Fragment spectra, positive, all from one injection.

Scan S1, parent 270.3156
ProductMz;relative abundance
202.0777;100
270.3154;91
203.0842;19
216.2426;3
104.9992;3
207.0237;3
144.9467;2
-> Ion formula probably C18H40N+. Some main peaks are unassigned, so the spectrum may be mixed. It comes off at 16.8 min.

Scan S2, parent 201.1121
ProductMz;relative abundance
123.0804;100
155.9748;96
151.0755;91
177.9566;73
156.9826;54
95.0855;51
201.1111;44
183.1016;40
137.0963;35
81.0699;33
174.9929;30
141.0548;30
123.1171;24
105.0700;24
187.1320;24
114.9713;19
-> Mass differences fit H2O to 183.1016, CH2O2 + H2O to 137.0963. Likely formula C10H16O4 ([M+H]+, ion C10H17O4+). It comes off at 16.8 min.

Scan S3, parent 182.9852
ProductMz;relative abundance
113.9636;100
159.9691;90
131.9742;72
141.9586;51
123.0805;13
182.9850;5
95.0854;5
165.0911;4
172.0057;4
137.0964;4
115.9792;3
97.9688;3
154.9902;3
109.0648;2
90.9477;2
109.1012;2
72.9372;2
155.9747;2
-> Reads as inorganic or metal-containing ion. It comes off at 16.9 min.

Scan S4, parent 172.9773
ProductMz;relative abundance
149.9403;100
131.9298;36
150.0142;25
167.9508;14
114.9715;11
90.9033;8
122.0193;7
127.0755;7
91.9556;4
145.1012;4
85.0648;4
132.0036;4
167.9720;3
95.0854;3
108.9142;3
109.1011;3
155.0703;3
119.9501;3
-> Reads as inorganic or metal-containing ion. It comes off at 16.9 min.

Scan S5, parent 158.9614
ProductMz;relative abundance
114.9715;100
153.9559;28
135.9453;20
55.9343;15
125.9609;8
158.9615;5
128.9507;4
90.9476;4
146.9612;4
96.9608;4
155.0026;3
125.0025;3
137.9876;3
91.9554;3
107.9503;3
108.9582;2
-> Reads as inorganic or metal-containing ion. It comes off at 16.9 min.

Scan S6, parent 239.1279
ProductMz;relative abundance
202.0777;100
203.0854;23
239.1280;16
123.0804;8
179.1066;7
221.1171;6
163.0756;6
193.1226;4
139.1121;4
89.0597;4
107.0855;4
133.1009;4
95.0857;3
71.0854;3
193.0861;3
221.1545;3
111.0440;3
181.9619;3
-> Ion formula probably C13H19O4+. This spectrum alone may not be enough to confirm it. Some main peaks are unassigned, so the spectrum may be mixed. It comes off at 16.9 min.

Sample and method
Listed for the study as a whole: Synechococcus, environmental samples
Mass spectrometer: Orbitrap Exploris 480
Run details: method: Pos mode, MS2, Orbitrap Exploris 480, C18; material: marine DOM extract only
Dataset: DOM Interlab Ring Trial LCMS - Lab 26
Tags: LCMS, DOM, Algal, Interlab
Repository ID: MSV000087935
